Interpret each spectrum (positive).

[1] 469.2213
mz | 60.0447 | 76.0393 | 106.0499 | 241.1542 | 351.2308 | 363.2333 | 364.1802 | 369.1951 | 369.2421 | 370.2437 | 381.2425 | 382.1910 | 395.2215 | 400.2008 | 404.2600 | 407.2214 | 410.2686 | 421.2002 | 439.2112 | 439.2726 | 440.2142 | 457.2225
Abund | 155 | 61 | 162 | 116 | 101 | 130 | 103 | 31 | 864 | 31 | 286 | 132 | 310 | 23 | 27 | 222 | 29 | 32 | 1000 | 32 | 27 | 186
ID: Neutral losses: CH2O to 439.2112, C2H2O3 to 395.2215. Low-mass fragments fit 106.0499 C3H8NO3+, 76.0393 C2H6NO2+, 60.0447 C2H6NO+. tR 4.9 min.

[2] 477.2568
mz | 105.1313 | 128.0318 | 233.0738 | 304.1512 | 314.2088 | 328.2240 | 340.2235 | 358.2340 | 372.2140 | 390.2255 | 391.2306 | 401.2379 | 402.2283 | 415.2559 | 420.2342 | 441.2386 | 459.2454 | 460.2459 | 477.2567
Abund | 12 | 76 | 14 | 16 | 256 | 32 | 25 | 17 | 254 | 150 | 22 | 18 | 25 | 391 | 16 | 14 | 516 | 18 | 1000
assignment | - | C3H7NNaO3+ | - | - | C18H29NNaO2+ | C19H31NNaO2+ | C20H31NNaO2+ | - | C20H31NNaO4+ | C20H33NNaO5+ (C3H5NO2 lost) | - | - | C23H32NO5+ (H6NNaO2 lost) | C22H36N2NaO4+ (CH2O3 lost) | - | - | C23H36N2NaO6+ (H2O lost) | - | C23H38N2NaO7+ (precursor)
ID: Tentative composition C23H38N2NaO7+. (p = 0.84). tR 5.0 min.

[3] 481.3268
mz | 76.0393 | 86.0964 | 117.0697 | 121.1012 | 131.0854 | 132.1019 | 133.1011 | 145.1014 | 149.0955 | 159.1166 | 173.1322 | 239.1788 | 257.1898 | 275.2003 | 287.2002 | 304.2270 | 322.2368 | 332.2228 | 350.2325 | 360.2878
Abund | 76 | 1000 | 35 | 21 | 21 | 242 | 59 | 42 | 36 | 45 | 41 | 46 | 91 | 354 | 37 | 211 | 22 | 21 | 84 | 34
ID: Ranked ion formulas (unconfirmed): C26H45N2O6+, score 0.73. Under C26H45N2O6+: main product ions: 350.2325 C20H32NO4+, 304.2270 C19H30NO2+, 275.2003 C18H27O2+, 257.1898 C18H25O+, 239.1788 C18H23+, 173.1322 C13H17+, 159.1166 C12H15+, 145.1014 C11H13+, 133.1011 C10H13+, 132.1019 C6H14NO2+, 86.0964 C5H12N+, 76.0393 C2H6NO2+. tR 5.0 min.

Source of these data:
Organism listed for the study: Mammalia
Acquired on: Q Exactive
Material: in vitro digested food
Extract: 50% methanol
Method: LC-MS/MS, Q Exactive, DDA
Study: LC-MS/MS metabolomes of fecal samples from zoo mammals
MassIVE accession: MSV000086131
